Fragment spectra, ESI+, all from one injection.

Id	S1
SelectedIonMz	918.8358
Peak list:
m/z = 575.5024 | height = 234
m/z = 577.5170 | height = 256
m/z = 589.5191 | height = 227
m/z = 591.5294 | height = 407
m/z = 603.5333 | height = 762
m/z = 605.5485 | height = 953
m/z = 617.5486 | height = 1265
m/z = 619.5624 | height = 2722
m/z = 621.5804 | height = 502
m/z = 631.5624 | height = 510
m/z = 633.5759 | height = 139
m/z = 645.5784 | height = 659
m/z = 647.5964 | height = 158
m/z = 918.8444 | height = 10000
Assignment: Ion formula probably C58H110NO6+. Retention 11.0 min.

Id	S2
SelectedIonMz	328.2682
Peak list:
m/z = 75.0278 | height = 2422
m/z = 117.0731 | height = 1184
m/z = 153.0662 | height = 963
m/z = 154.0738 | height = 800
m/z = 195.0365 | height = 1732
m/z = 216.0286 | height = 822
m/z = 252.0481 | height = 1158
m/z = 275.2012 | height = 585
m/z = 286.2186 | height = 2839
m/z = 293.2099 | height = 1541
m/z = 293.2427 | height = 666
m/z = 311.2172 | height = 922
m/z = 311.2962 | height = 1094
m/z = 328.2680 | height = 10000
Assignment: Unassigned. Retention 11.2 min.

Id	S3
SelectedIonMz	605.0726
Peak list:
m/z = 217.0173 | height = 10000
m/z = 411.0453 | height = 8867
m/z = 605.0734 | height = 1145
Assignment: Formula candidates: C21H21N2O19+ (92% of fragment height). Retention 11.6 min.

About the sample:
Sample origin: Homo sapiens
Clinical group: bipolar disorder (type I)
Method: positive mode QTOF
Material: fasted plasma
Data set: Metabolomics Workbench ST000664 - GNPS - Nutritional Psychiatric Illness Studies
